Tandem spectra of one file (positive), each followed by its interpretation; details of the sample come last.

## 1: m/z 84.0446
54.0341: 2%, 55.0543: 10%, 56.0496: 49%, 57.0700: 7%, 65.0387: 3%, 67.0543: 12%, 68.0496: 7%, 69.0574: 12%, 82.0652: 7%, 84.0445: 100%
Composition C4H6NO+; not identified further. May be an in-source fragment. The spectrum may be mixed. tR 78 s. Collision energy 35.

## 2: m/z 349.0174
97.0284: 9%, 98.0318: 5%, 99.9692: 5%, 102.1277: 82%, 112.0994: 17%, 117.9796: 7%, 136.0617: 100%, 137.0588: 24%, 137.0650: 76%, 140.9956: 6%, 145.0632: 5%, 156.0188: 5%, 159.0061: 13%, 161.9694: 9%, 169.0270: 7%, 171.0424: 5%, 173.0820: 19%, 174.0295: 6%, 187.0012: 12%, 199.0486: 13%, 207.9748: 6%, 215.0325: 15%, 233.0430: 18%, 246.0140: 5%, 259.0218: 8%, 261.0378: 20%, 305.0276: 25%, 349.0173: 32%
Precursor loses CO2 to 305.0276. Small ions: 136.0617 C5H6N5+, 102.1277 C6H16N+, 97.0284 C5H5O2+. Often a marker: 136.0617 (protonated adenine); isomers are possible. tR 98 s. Collision energy 35.

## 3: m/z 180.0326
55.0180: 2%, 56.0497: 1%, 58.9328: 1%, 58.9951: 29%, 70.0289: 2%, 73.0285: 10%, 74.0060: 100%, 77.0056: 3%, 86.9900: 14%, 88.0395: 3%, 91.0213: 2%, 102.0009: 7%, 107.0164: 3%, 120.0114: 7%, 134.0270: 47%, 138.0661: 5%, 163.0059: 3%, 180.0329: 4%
Tentatively 2-amino-3-methoxycarbonylsulfanylpropanoic acid, COC(=O)SCC(N)C(=O)O (C5H9NO4S, [M+H]+). Likely class: Carboxylic acids and derivatives. tR 91 s. Collision energy 35.
Peak formulas, by exact mass: 58.9951: C2H3S+; 73.0285: C3H5O2+; 74.0060: C2H4NS+; 86.9900: C3H3OS+ (C2H7NO3 lost); 102.0009: C3H4NOS+ (C2H6O3 lost); 120.0114: C3H6NO2S+ (C2H4O2 lost); 134.0270: C4H8NO2S+ (CH2O2 lost); 180.0329: C5H10NO4S+ precursor
Possible structures for C5H9NO4S [M+H]+ (probability): 58% 2-amino-3-methoxycarbonylsulfanylpropanoic acid, COC(=O)SCC(N)C(=O)O; 8% 2-amino-3-(1-hydroperoxyethenylsulfanyl)propanoic acid, C=C(OO)SCC(N)C(=O)O; 6% 2-amino-3-(2-hydroxyacetyl)sulfanylpropanoic acid, NC(CSC(=O)CO)C(=O)O; 4% [(2R)-2-amino-3-methoxy-3-oxopropyl]sulfanylformic acid, COC(=O)C(N)CSC(=O)O; 3% 3-[amino(carboxy)methyl]sulfanylpropanoic acid, NC(SCCC(=O)O)C(=O)O; 21% none of these

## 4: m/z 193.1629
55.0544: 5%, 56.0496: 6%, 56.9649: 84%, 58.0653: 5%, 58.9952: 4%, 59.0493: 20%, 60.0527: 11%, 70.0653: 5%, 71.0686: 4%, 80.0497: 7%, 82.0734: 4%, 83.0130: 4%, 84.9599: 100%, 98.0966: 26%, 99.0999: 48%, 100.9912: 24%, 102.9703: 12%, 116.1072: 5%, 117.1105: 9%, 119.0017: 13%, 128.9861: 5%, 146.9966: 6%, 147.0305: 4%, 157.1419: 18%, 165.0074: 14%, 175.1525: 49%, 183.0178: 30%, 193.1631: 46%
Composition C9H22NO3+; not identified further. The selected precursor is its M+1 isotope peak. tR 78 s. Collision energy 35.

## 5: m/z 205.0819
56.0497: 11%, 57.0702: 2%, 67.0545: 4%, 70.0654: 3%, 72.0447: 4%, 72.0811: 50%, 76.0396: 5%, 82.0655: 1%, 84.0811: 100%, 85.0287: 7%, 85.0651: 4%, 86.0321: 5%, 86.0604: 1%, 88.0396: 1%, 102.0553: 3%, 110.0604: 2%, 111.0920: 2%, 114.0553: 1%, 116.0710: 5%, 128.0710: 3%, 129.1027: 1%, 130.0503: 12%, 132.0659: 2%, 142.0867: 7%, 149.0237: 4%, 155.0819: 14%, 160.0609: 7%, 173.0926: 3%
C7H13N2O5+; most likely C7H12N2O5 as [M+H]+. No structure assigned. Likely class: Carboxylic acids and derivatives. The spectrum may be mixed. tR 93 s. Collision energy 35.
Peak formulas, by exact mass: 56.0497: C3H6N+; 72.0447: C3H6NO+; 72.0811: C4H10N+; 76.0396: C2H6NO2+; 84.0811: C5H10N+; 85.0287: C4H5O2+; 85.0651: C5H9O+; 116.0710: C5H10NO2+ (C2H3NO3 lost); 130.0503: C5H8NO3+ (C2H5NO2 lost); 160.0609: C6H10NO4+ (CH3NO lost)

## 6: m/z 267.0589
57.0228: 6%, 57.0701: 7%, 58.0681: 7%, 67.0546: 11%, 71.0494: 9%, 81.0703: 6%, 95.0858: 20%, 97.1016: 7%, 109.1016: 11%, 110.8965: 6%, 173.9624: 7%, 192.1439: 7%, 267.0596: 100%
Tentatively Pseudouridine, O=c1[nH]cc(C2OC(CO)C(O)C2O)c(=O)[nH]1 (C9H12N2O6, [M+Na]+). Another ion of the same compound would help confirm this. tR 85 s. Collision energy 35.
Peak formulas, by exact mass: 57.0701: C4H9+; 67.0546: C5H7+; 71.0494: C4H7O+; 81.0703: C6H9+; 95.0858: C7H11+; 267.0596: C9H12N2NaO6+ precursor

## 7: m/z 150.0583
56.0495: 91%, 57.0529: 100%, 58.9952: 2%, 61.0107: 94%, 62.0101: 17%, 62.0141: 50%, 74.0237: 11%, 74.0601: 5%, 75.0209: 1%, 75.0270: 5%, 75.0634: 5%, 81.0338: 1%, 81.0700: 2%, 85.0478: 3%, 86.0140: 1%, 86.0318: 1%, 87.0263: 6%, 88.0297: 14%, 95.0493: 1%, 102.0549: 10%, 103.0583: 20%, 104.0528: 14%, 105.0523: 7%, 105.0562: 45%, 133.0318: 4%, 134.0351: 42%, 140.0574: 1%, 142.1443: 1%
Composition C5H12NO2S+; not identified further. tR 81 s. Collision energy 35.

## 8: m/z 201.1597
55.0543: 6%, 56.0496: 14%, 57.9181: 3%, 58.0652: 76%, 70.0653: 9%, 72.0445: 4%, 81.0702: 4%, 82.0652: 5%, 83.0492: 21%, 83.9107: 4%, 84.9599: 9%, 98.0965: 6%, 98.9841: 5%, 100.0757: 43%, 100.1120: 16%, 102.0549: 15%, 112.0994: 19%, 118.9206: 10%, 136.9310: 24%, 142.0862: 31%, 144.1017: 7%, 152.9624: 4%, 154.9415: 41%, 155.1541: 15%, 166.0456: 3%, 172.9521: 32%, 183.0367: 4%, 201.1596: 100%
Best ion formula, uncertain: C10H21N2O2+. tR 92 s. Collision energy 35.
Peak formulas, by exact mass: 55.0543: C4H7+; 56.0496: C3H6N+; 58.0652: C3H8N+; 70.0653: C4H8N+; 72.0445: C3H6NO+; 81.0702: C6H9+; 82.0652: C5H8N+; 83.0492: C5H7O+; 98.0965: C6H12N+; 100.0757: C5H10NO+; 100.1120: C6H14N+; 102.0549: C4H8NO2+ (C6H13N lost); 142.0862: C7H12NO2+ (C3H9N lost); 144.1017: C7H14NO2+ (C3H7N lost); 155.1541: C9H19N2+ (CH2O2 lost); 201.1596: C10H21N2O2+ precursor

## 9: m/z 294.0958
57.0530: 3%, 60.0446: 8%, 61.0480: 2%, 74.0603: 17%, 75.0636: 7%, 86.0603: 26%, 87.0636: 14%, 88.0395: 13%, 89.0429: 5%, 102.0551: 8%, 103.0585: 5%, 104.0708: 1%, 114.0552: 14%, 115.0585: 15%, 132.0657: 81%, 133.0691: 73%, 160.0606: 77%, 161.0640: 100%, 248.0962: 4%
Small ions: 160.0606 C6H10NO4+, 132.0657 C5H10NO3+, 114.0552 C5H8NO2+, 102.0551 C4H8NO2+, 88.0395 C3H6NO2+, 86.0603 C4H8NO+, 74.0603 C3H8NO+, 60.0446 C2H6NO+. The spectrum may be mixed. tR 94 s. Collision energy 35.

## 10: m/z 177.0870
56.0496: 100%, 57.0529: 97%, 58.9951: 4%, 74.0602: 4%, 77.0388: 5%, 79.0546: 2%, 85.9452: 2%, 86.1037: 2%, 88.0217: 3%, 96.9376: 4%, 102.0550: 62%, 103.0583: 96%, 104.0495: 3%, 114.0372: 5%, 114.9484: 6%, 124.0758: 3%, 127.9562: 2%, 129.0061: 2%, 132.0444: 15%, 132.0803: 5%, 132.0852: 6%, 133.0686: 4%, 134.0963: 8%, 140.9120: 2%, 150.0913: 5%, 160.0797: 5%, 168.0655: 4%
[M+H]+ of C6H12N2O4, probably Ethylenediaminediacetic acid, O=C(O)CNCCNCC(=O)O. Much of the strong signal is not assigned to this ion. tR 96 s. Collision energy 35.

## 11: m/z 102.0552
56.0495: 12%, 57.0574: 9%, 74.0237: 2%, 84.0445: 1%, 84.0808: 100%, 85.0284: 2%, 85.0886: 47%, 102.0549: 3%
Composition C4H8NO2+; not identified further. A better scan would help confirm this. Much of the strong signal is not assigned to this ion. The spectrum may be mixed. tR 78 s. Collision energy 35.

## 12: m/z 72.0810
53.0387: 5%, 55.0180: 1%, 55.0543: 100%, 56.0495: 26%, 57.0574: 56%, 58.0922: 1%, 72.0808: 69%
C4H10N+; most likely C4H9N as [M+H]+. No structure assigned. tR 92 s. Collision energy 35.
Peak formulas, by exact mass: 55.0543: C4H7+ (NH3 lost); 56.0495: C3H6N+ (CH4 lost); 72.0808: C4H10N+ precursor

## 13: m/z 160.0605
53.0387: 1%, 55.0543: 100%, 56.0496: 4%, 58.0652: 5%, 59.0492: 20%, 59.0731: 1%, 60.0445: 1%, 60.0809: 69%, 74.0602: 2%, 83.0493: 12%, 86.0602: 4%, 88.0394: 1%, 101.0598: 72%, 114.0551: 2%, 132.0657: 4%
Best ion formula, uncertain: C6H10NO4+. May be an in-source fragment. The spectrum may be mixed. tR 80 s. Collision energy 35.
Peak formulas, by exact mass: 55.0543: C4H7+; 58.0652: C3H8N+; 59.0492: C3H7O+; 60.0809: C3H10N+ (C3O4 lost); 83.0493: C5H7O+ (CH3NO3 lost); 86.0602: C4H8NO+ (C2H2O3 lost); 101.0598: C5H9O2+ (CHNO2 lost); 132.0657: C5H10NO3+ (CO lost)

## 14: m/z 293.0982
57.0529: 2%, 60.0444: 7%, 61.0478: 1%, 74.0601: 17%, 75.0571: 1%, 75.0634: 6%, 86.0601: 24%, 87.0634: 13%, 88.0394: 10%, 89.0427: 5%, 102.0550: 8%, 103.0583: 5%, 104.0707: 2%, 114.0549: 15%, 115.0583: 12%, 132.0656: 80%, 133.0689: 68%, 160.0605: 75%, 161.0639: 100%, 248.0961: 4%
[M+H]+ of C10H16N2O8, probably EDTA, O=C(O)CN(CCN(CC(=O)O)CC(=O)O)CC(=O)O. Likely class: Carboxylic acids and derivatives. tR 79 s. Collision energy 35.
Peak formulas, by exact mass: 60.0444: C2H6NO+; 74.0601: C3H8NO+; 86.0601: C4H8NO+; 88.0394: C3H6NO2+; 102.0550: C4H8NO2+; 114.0549: C5H8NO2+; 132.0656: C5H10NO3+; 160.0605: C6H10NO4+
Possible structures for C10H16N2O8 [M+H]+ (probability): 90% EDTA, O=C(O)CN(CCN(CC(=O)O)CC(=O)O)CC(=O)O; 10% none of these

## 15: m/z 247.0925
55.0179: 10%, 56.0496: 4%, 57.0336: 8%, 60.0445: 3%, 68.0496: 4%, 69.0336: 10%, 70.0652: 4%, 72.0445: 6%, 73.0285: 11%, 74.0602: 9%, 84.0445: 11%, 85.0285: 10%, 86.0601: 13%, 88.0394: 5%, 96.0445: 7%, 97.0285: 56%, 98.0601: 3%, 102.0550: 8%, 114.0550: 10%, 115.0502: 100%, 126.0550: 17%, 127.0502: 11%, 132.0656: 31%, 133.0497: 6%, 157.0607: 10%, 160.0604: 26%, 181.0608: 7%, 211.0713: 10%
Tentatively 5,6-Dihydrouridine, O=C1CCN(C2OC(CO)C(O)C2O)C(=O)N1 (C9H14N2O6, [M+H]+). tR 80 s. Collision energy 35.
Peak formulas, by exact mass: 55.0179: C3H3O+; 56.0496: C3H6N+; 57.0336: C3H5O+; 68.0496: C4H6N+; 69.0336: C4H5O+; 72.0445: C3H6NO+; 73.0285: C3H5O2+; 74.0602: C3H8NO+; 84.0445: C4H6NO+; 85.0285: C4H5O2+; 86.0601: C4H8NO+; 88.0394: C3H6NO2+; 96.0445: C5H6NO+; 97.0285: C5H5O2+; 102.0550: C4H8NO2+; 114.0550: C5H8NO2+; 115.0502: C4H7N2O2+; 126.0550: C6H8NO2+; 127.0502: C5H7N2O2+; 132.0656: C5H10NO3+; 133.0497: C5H9O4+; 157.0607: C6H9N2O3+ (C3H6O3 lost); 160.0604: C6H10NO4+ (C3H5NO2 lost); 181.0608: C8H9N2O3+ (CH6O3 lost); 211.0713: C9H11N2O4+ (2 H2O lost)
Possible structures (probability): 66% 5,6-Dihydrouridine, O=C1CCN(C2OC(CO)C(O)C2O)C(=O)N1 as [M+H]+; 3% NC(=O)CC(NC1OC(CO)C(O)C1O)C(=O)O as [M+H-H2O]+; 31% none of these

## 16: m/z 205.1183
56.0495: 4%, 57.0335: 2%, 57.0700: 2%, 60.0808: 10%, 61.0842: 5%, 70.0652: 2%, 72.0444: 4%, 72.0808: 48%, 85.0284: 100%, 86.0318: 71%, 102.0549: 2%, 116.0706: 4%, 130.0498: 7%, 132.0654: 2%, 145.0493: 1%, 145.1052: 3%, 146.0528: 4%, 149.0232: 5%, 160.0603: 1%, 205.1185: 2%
Best ion formula, uncertain: C8H17N2O4+. The spectrum may be mixed. tR 86 s. Collision energy 35.
Peak formulas, by exact mass: 60.0808: C3H10N+; 72.0808: C4H10N+; 85.0284: C4H5O2+; 130.0498: C5H8NO3+ (C3H9NO lost); 205.1185: C8H17N2O4+ precursor

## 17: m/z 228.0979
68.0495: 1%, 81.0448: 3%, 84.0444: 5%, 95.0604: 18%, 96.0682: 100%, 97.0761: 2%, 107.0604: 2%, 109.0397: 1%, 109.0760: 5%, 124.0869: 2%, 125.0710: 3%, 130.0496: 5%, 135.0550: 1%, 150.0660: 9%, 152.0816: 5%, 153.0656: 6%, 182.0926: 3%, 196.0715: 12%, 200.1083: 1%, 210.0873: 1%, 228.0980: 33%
Tentatively COC(=O)NC(Cc1cncn1C)C(=O)O (C9H13N3O4, [M+H]+). Likely class: Carboxylic acids and derivatives. tR 96 s. Collision energy 35.
Peak formulas, by exact mass: 84.0444: C4H6NO+; 95.0604: C5H7N2+; 109.0760: C6H9N2+; 130.0496: C5H8NO3+ (C4H6N2O lost); 150.0660: C7H8N3O+ (C2H6O3 lost); 152.0816: C7H10N3O+ (C2H4O3 lost); 153.0656: C7H9N2O2+ (C2H5NO2 lost); 196.0715: C8H10N3O3+ (CH4O lost); 228.0980: C9H14N3O4+ precursor
Possible structures for C9H13N3O4 [M+H]+ (probability): 69% COC(=O)NC(Cc1cncn1C)C(=O)O; 31% none of these

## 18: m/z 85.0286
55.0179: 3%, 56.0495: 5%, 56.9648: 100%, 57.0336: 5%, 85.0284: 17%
Composition C4H5O2+; not identified further. A better scan would help confirm this. Much of the strong signal is not assigned to this ion. The spectrum may be mixed. tR 91 s. Collision energy 35.

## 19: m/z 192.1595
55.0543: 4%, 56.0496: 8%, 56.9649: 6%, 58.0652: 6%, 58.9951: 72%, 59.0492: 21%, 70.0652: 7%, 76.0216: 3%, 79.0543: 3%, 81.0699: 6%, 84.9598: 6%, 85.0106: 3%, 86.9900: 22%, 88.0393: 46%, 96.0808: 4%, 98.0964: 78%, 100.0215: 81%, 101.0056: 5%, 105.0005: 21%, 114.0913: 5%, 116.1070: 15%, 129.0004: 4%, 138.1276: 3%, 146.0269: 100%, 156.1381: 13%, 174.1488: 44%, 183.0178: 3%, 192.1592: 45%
Composition C9H22NO3+; not identified further. Much of the strong signal is not assigned to this ion. The spectrum may be mixed. tR 84 s. Collision energy 35.

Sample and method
Mass spectrometer: Thermo Orbitrap ID-X tribrid
Run type: pooled QC
This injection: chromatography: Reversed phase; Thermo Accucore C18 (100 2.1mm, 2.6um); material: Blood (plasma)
Title: Metabolomics of COVID patients
Repository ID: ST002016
